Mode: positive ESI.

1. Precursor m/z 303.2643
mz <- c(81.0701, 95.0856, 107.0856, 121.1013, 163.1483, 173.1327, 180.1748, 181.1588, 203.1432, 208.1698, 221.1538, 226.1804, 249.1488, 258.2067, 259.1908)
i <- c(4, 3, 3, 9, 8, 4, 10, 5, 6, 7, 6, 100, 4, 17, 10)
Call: Ion formula probably C16H35N2O3+. (p = 0.60). Observed at 9.0 min.
Annotated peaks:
- m/z 258.2067 C14H28NO3+ loss of C2H7N
- m/z 226.1804 C13H24NO2+ loss of C3H11NO
- m/z 208.1698 C13H22NO+ loss of C3H13NO2
- m/z 163.1483 C12H19+ loss of C4H16N2O3
- m/z 121.1013 C9H13+ loss of C7H22N2O3

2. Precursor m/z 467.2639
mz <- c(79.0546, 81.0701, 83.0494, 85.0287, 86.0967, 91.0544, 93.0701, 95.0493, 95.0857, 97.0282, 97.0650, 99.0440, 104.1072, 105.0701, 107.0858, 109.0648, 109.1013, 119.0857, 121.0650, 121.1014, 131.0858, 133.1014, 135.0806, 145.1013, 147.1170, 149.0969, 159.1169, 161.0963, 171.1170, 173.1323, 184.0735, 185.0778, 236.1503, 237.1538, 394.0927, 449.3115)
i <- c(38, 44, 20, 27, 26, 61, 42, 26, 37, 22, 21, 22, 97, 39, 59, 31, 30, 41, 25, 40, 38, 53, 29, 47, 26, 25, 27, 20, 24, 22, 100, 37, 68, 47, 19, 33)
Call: By mass alone: 173.1323 C13H17+, 171.1170 C13H15+, 159.1169 C12H15+, 147.1170 C11H15+, 145.1013 C11H13+, 135.0806 C9H11O+, 133.1014 C10H13+, 131.0858 C10H11+, 121.1014 C9H13+, 121.0650 C8H9O+, 119.0857 C9H11+, 109.1013 C8H13+, 109.0648 C7H9O+, 107.0858 C8H11+, 105.0701 C8H9+, 104.1072 C5H14NO+, 99.0440 C5H7O2+, 97.0650 C6H9O+, 97.0282 C5H5O2+, 95.0857 C7H11+, 95.0493 C6H7O+, 93.0701 C7H9+, 91.0544 C7H7+, 86.0967 C5H12N+, 85.0287 C4H5O2+, 83.0494 C5H7O+, 81.0701 C6H9+, 79.0546 C6H7+. Often a marker: 104.1072 (choline), 91.0544 (benzyl or tropylium); isomers are possible. Observed at 9.0 min.

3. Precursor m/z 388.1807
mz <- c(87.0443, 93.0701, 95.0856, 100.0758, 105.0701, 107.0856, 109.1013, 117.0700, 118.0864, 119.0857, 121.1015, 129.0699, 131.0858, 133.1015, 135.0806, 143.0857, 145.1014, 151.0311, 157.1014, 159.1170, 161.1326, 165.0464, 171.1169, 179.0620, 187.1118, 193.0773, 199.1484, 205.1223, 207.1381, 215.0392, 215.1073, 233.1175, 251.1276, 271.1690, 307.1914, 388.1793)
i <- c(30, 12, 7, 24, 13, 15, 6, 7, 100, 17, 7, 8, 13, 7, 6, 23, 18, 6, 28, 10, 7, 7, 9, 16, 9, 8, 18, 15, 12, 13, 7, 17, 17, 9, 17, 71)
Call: By mass alone: 171.1169 C13H15+, 161.1326 C12H17+, 159.1170 C12H15+, 157.1014 C12H13+, 145.1014 C11H13+, 143.0857 C11H11+, 135.0806 C9H11O+, 133.1015 C10H13+, 131.0858 C10H11+, 129.0699 C10H9+, 121.1015 C9H13+, 119.0857 C9H11+, 118.0864 C5H12NO2+, 117.0700 C9H9+, 109.1013 C8H13+, 107.0856 C8H11+, 105.0701 C8H9+, 100.0758 C5H10NO+, 95.0856 C7H11+, 93.0701 C7H9+, 87.0443 C4H7O2+. Ranked ion formulas (unconfirmed): C20H32Cl2NO2+, score 0.10. Observed at 8.9 min.

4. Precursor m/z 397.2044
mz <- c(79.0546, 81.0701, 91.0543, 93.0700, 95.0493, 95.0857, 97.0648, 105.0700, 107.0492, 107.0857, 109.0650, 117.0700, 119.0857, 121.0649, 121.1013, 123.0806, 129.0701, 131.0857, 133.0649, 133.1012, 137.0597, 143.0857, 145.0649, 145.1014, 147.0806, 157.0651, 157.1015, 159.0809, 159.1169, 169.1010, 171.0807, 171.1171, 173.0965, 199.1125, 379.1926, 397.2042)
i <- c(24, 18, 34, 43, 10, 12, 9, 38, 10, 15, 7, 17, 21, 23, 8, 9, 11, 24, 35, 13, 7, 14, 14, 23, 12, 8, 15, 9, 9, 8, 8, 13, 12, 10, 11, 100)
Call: Ranked ion formulas (unconfirmed): C21H33O5S+, score 0.54; C24H30ClN2O+, score 0.17. If C21H33O5S+: peaks explained: 199.1125 C14H15O+, 173.0965 C12H13O+, 171.1171 C13H15+, 171.0807 C12H11O+, 169.1010 C13H13+, 159.1169 C12H15+, 159.0809 C11H11O+, 157.1015 C12H13+, 157.0651 C11H9O+, 147.0806 C10H11O+, 145.1014 C11H13+, 145.0649 C10H9O+, 143.0857 C11H11+, 137.0597 C8H9O2+, 133.1012 C10H13+, 133.0649 C9H9O+, 131.0857 C10H11+, 129.0701 C10H9+, 123.0806 C8H11O+, 121.1013 C9H13+, 121.0649 C8H9O+, 119.0857 C9H11+, 117.0700 C9H9+, 109.0650 C7H9O+, 107.0857 C8H11+, 107.0492 C7H7O+, 105.0700 C8H9+, 97.0648 C6H9O+, 95.0857 C7H11+, 95.0493 C6H7O+, 93.0700 C7H9+, 91.0543 C7H7+, 81.0701 C6H9+, 79.0546 C6H7+. Observed at 8.9 min.

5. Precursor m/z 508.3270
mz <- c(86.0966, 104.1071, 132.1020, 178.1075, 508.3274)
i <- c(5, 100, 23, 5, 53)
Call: Likely CCC=CCC=CCC=CCC=CCC=CCC(=O)OCC(O)COC(OCC[N+](C)(C)C)C(=O)[O-] or a close isomer (C28H45NO7, [M+H]+). (p = 0.71). Observed at 9.1 min.
Possible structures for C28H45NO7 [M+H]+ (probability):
- 0.71 CCC=CCC=CCC=CCC=CCC=CCC(=O)OCC(O)COC(OCC[N+](C)(C)C)C(=O)[O-]
- 0.29 none of these
Annotated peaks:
- m/z 508.3274 precursor
- m/z 178.1075 C7H16NO4+
- m/z 132.1020 C6H14NO2+
- m/z 104.1071 C5H14NO+
- m/z 86.0966 C5H12N+

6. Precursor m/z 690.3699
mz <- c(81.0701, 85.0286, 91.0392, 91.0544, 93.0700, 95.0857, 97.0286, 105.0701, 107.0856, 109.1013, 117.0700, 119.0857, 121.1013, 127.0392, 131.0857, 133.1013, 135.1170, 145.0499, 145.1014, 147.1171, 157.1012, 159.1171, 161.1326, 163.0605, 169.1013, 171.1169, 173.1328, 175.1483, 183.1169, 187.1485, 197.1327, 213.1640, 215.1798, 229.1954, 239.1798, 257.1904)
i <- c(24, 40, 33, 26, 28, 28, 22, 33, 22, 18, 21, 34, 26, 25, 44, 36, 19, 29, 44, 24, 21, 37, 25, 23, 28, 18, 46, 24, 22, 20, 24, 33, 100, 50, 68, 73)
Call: Ion formula probably C33H56NO14+. Observed at 9.1 min.
Annotated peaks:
- m/z 257.1904 C18H25O+
- m/z 239.1798 C18H23+
- m/z 229.1954 C17H25+
- m/z 215.1798 C16H23+
- m/z 213.1640 C16H21+
- m/z 197.1327 C15H17+
- m/z 187.1485 C14H19+
- m/z 183.1169 C14H15+
- m/z 175.1483 C13H19+
- m/z 173.1328 C13H17+
- m/z 171.1169 C13H15+
- m/z 169.1013 C13H13+
- m/z 163.0605 C6H11O5+
- m/z 161.1326 C12H17+
- m/z 159.1171 C12H15+
- m/z 157.1012 C12H13+
- m/z 147.1171 C11H15+
- m/z 145.1014 C11H13+
- m/z 145.0499 C6H9O4+
- m/z 135.1170 C10H15+
- m/z 133.1013 C10H13+
- m/z 131.0857 C10H11+
- m/z 127.0392 C6H7O3+
- m/z 121.1013 C9H13+
- m/z 119.0857 C9H11+
- m/z 117.0700 C9H9+
- m/z 109.1013 C8H13+
- m/z 107.0856 C8H11+
- m/z 105.0701 C8H9+
- m/z 97.0286 C5H5O2+
- m/z 95.0857 C7H11+
- m/z 93.0700 C7H9+
- m/z 91.0544 C7H7+
- m/z 91.0392 C3H7O3+
- m/z 85.0286 C4H5O2+
- m/z 81.0701 C6H9+

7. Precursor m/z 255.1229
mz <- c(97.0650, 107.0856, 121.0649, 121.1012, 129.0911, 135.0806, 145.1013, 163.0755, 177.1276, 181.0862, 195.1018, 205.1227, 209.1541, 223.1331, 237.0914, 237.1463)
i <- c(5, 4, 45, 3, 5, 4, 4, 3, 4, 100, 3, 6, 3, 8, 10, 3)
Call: C13H19O5+; most likely C13H18O5 as [M+H]+. No structure assigned. (p = 0.86). Observed at 9.1 min.
Possible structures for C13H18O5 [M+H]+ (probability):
- 0.16 COC(=O)CCc1cc(C)c(CCC(=O)OC)o1
- 0.84 none of these
Annotated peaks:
- m/z 181.0862 C10H13O3+ loss of C3H6O2
- m/z 177.1276 C12H17O+ loss of CH2O4
- m/z 129.0911 C7H13O2+ loss of C6H6O3
- m/z 121.0649 C8H9O+ loss of C5H10O4
- m/z 97.0650 C6H9O+ loss of C7H10O4

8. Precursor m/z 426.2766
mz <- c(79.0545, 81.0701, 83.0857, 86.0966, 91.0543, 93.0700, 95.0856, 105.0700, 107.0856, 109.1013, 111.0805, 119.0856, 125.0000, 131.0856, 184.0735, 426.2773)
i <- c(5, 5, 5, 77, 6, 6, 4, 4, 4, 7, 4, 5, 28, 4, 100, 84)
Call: Ion formula probably C23H41NO4P+. (p = 0.53). Observed at 9.0 min.
Annotated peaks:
- m/z 426.2773 precursor
- m/z 184.0735 C5H15NO4P+
- m/z 125.0000 C2H6O4P+
- m/z 119.0856 C9H11+
- m/z 109.1013 C8H13+
- m/z 93.0700 C7H9+
- m/z 91.0543 C7H7+
- m/z 86.0966 C5H12N+
- m/z 83.0857 C6H11+
- m/z 81.0701 C6H9+
- m/z 79.0545 C6H7+

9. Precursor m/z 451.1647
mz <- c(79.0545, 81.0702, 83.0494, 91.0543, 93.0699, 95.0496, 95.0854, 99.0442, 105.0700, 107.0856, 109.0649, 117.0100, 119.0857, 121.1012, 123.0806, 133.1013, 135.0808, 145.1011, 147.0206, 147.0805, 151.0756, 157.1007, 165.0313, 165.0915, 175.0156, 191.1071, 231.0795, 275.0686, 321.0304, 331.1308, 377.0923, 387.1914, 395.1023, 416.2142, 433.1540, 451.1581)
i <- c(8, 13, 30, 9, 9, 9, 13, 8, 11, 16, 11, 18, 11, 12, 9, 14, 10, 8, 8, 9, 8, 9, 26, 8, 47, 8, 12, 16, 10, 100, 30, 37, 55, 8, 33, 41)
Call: Precursor loses H2O to 433.1540, C4H8 to 395.1023. By mass alone: 165.0915 C10H13O2+, 151.0756 C9H11O2+, 145.1011 C11H13+, 135.0808 C9H11O+, 133.1013 C10H13+, 123.0806 C8H11O+, 121.1012 C9H13+, 119.0857 C9H11+, 109.0649 C7H9O+, 107.0856 C8H11+, 105.0700 C8H9+, 99.0442 C5H7O2+, 95.0854 C7H11+, 95.0496 C6H7O+, 93.0699 C7H9+, 91.0543 C7H7+, 83.0494 C5H7O+, 81.0702 C6H9+, 79.0545 C6H7+. Observed at 8.8 min.

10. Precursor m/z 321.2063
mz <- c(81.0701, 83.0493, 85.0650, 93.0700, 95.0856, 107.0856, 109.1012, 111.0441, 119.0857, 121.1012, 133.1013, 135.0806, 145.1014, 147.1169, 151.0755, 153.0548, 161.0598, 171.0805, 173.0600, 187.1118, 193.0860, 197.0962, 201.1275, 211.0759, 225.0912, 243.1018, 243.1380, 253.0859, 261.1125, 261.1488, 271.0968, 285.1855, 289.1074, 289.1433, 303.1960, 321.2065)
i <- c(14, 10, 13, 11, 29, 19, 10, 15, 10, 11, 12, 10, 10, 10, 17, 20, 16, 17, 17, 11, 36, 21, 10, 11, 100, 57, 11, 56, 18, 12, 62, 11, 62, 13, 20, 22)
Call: Ion formula probably C19H29O4+. Observed at 8.8 min.

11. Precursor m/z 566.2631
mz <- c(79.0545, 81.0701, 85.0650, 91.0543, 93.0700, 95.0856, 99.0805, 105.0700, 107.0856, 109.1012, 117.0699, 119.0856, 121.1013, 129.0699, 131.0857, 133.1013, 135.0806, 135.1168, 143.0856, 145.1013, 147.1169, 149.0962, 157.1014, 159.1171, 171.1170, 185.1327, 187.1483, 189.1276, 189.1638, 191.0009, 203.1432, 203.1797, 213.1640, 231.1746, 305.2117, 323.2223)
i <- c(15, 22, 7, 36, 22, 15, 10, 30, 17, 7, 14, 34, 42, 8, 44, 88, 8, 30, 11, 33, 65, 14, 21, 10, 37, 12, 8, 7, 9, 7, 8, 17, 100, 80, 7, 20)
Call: Tentatively the lipid SQMG 16:4 (C25H40O11S, [M+NH4]+). (p = 0.56). Observed at 8.9 min.
Annotated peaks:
- m/z 323.2223 C19H31O4+
- m/z 305.2117 C19H29O3+
- m/z 231.1746 C16H23O+
- m/z 213.1640 C16H21+
- m/z 203.1797 C15H23+
- m/z 203.1432 C14H19O+
- m/z 191.0009 C6H7O5S+
- m/z 189.1638 C14H21+
- m/z 189.1276 C13H17O+
- m/z 187.1483 C14H19+
- m/z 185.1327 C14H17+
- m/z 171.1170 C13H15+
- m/z 159.1171 C12H15+
- m/z 157.1014 C12H13+
- m/z 149.0962 C10H13O+
- m/z 147.1169 C11H15+
- m/z 145.1013 C11H13+
- m/z 143.0856 C11H11+
- m/z 135.1168 C10H15+
- m/z 135.0806 C9H11O+
- m/z 133.1013 C10H13+
- m/z 131.0857 C10H11+
- m/z 129.0699 C10H9+
- m/z 121.1013 C9H13+
- m/z 119.0856 C9H11+
- m/z 117.0699 C9H9+
- m/z 109.1012 C8H13+
- m/z 107.0856 C8H11+
- m/z 105.0700 C8H9+
- m/z 99.0805 C6H11O+
- m/z 95.0856 C7H11+
- m/z 93.0700 C7H9+
- m/z 91.0543 C7H7+
- m/z 85.0650 C5H9O+
- m/z 81.0701 C6H9+
- m/z 79.0545 C6H7+

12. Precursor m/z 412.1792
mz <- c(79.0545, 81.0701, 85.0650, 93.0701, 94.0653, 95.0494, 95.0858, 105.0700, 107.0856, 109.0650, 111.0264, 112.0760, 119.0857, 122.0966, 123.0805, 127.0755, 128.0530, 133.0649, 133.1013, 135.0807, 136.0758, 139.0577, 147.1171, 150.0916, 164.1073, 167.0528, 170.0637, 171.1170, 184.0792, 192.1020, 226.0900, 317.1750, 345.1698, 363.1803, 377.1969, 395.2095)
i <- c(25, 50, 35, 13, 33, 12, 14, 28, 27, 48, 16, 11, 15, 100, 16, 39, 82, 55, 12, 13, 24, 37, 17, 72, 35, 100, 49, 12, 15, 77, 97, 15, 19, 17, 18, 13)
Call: Ion formula probably C20H30NO6S+. (p = 0.78). Observed at 9.0 min.
Annotated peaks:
- m/z 363.1803 C20H27O6+ loss of H3NS
- m/z 345.1698 C20H25O5+ loss of H5NOS
- m/z 317.1750 C19H25O4+ loss of CH5NO2S
- m/z 226.0900 C11H16NO2S+ loss of C9H14O4
- m/z 192.1020 C11H14NO2+
- m/z 184.0792 C9H14NOS+
- m/z 171.1170 C13H15+
- m/z 170.0637 C8H12NOS+
- m/z 167.0528 C9H11OS+
- m/z 164.1073 C10H14NO+
- m/z 150.0916 C9H12NO+
- m/z 147.1171 C11H15+
- m/z 139.0577 C8H11S+
- m/z 136.0758 C8H10NO+
- m/z 135.0807 C9H11O+
- m/z 133.1013 C10H13+
- m/z 133.0649 C9H9O+
- m/z 128.0530 C6H10NS+
- m/z 127.0755 C7H11O2+
- m/z 123.0805 C8H11O+
- m/z 122.0966 C8H12N+
- m/z 119.0857 C9H11+
- m/z 112.0760 C6H10NO+
- m/z 111.0264 C6H7S+
- m/z 109.0650 C7H9O+
- m/z 107.0856 C8H11+
- m/z 105.0700 C8H9+
- m/z 95.0858 C7H11+
- m/z 95.0494 C6H7O+
- m/z 94.0653 C6H8N+
- m/z 93.0701 C7H9+
- m/z 85.0650 C5H9O+
- m/z 81.0701 C6H9+
- m/z 79.0545 C6H7+

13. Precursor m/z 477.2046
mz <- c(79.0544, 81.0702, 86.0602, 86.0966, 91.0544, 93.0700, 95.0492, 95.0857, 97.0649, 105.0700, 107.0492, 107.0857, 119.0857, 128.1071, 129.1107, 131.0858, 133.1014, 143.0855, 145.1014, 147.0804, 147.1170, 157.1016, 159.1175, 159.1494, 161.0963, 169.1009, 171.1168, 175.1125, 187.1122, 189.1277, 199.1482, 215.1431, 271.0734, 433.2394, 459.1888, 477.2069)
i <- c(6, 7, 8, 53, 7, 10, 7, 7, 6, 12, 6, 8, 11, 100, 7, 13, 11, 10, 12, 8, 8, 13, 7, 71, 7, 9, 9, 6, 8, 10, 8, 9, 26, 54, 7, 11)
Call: By mass alone: 171.1168 C13H15+, 169.1009 C13H13+, 159.1494 C8H19N2O+, 159.1175 C12H15+, 157.1016 C12H13+, 147.1170 C11H15+, 145.1014 C11H13+, 143.0855 C11H11+, 133.1014 C10H13+, 131.0858 C10H11+, 128.1071 C7H14NO+, 119.0857 C9H11+, 107.0857 C8H11+, 107.0492 C7H7O+, 105.0700 C8H9+, 97.0649 C6H9O+, 95.0857 C7H11+, 95.0492 C6H7O+, 93.0700 C7H9+, 91.0544 C7H7+, 86.0966 C5H12N+, 86.0602 C4H8NO+, 81.0702 C6H9+, 79.0544 C6H7+. Often a marker: 86.0966 (leucine or isoleucine immonium); isomers are possible. Observed at 8.8 min.

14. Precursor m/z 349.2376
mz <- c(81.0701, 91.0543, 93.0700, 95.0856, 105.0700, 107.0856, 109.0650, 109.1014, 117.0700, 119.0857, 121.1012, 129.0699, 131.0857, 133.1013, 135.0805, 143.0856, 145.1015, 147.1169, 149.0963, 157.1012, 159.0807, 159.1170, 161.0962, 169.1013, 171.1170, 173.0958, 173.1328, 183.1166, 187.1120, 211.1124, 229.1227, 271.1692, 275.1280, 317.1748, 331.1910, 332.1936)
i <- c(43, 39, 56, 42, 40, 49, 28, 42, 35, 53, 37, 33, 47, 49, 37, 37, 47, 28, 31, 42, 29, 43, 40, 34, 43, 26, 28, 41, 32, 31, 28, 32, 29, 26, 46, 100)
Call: C21H33O4+; most likely C21H32O4 as [M+H]+. No structure assigned. (p = 0.86). Observed at 8.8 min.
Annotated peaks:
- m/z 271.1692 C18H23O2+ loss of C3H10O2
- m/z 187.1120 C13H15O+ loss of C8H18O3
- m/z 183.1166 C14H15+ loss of C7H18O4
- m/z 173.1328 C13H17+ loss of C8H16O4
- m/z 173.0958 C12H13O+ loss of C9H20O3
- m/z 171.1170 C13H15+ loss of C8H18O4
- m/z 169.1013 C13H13+ loss of C8H20O4
- m/z 161.0962 C11H13O+ loss of C10H20O3
- m/z 159.1170 C12H15+ loss of C9H18O4
- m/z 159.0807 C11H11O+ loss of C10H22O3
- m/z 157.1012 C12H13+ loss of C9H20O4
- m/z 149.0963 C10H13O+
- m/z 147.1169 C11H15+
- m/z 145.1015 C11H13+
- m/z 143.0856 C11H11+
- m/z 135.0805 C9H11O+
- m/z 133.1013 C10H13+
- m/z 131.0857 C10H11+
- m/z 129.0699 C10H9+
- m/z 121.1012 C9H13+
- m/z 119.0857 C9H11+
- m/z 117.0700 C9H9+
- m/z 109.1014 C8H13+
- m/z 109.0650 C7H9O+
- m/z 107.0856 C8H11+
- m/z 105.0700 C8H9+
- m/z 95.0856 C7H11+
- m/z 93.0700 C7H9+
- m/z 91.0543 C7H7+
- m/z 81.0701 C6H9+

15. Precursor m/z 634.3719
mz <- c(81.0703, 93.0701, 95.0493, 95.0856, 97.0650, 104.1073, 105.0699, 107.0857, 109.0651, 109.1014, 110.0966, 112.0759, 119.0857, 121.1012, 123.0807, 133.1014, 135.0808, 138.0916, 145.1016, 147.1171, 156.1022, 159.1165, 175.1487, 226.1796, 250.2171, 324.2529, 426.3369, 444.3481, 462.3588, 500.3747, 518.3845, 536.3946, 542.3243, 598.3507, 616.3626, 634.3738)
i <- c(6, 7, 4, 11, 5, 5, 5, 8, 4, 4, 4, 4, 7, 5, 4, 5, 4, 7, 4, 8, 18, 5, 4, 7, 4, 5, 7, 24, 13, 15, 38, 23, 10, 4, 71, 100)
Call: Precursor loses H2O to 616.3626. Ranked ion formulas (unconfirmed): C36H53NNaO7+, score 0.67; C33H57KNO8+, score 0.17. If right, neutral C36H53NO7, [M+Na]+. If C36H53NNaO7+: main product ions: 616.3626 C36H51NNaO6+, 542.3243 C33H45NNaO4+, 500.3747 C31H50NO4+, 462.3588 C28H48NO4+, 444.3481 C28H46NO3+, 426.3369 C28H44NO2+, 324.2529 C19H34NO3+, 250.2171 C16H28NO+, 226.1796 C13H24NO2+, 175.1487 C13H19+, 159.1165 C12H15+, 156.1022 C8H14NO2+, 147.1171 C11H15+, 145.1016 C11H13+, 138.0916 C8H12NO+, 135.0808 C9H11O+, 133.1014 C10H13+, 123.0807 C8H11O+, 121.1012 C9H13+, 119.0857 C9H11+, 112.0759 C6H10NO+, 110.0966 C7H12N+, 109.1014 C8H13+, 109.0651 C7H9O+, 107.0857 C8H11+, 105.0699 C8H9+, 104.1073 C5H14NO+, 97.0650 C6H9O+, 95.0856 C7H11+, 95.0493 C6H7O+, 93.0701 C7H9+, 81.0703 C6H9+. Observed at 9.0 min.

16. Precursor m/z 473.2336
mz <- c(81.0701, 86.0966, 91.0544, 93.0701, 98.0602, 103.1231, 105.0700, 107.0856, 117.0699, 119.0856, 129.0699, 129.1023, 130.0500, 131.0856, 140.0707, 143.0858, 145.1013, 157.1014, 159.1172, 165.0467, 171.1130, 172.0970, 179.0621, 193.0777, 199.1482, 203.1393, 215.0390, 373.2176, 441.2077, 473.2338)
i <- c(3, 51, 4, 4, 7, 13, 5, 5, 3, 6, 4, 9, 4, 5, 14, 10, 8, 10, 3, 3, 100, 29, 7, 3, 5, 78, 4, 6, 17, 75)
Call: Precursor loses CH4O to 441.2077. By mass alone: 172.0970 C8H14NO3+, 171.1130 C8H15N2O2+, 157.1014 C12H13+, 145.1013 C11H13+, 143.0858 C11H11+, 140.0707 C7H10NO2+, 129.1023 C6H13N2O+, 119.0856 C9H11+, 107.0856 C8H11+, 103.1231 C5H15N2+, 98.0602 C5H8NO+, 86.0966 C5H12N+. Often a marker: 86.0966 (leucine or isoleucine immonium); isomers are possible. Observed at 9.0 min.

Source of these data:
Source given for the study: Ocean Environmental Samples
Acquired on: Q Exactive
Study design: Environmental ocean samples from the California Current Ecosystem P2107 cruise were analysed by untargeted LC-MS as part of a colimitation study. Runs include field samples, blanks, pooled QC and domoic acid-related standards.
Method: Q Exactive
Title: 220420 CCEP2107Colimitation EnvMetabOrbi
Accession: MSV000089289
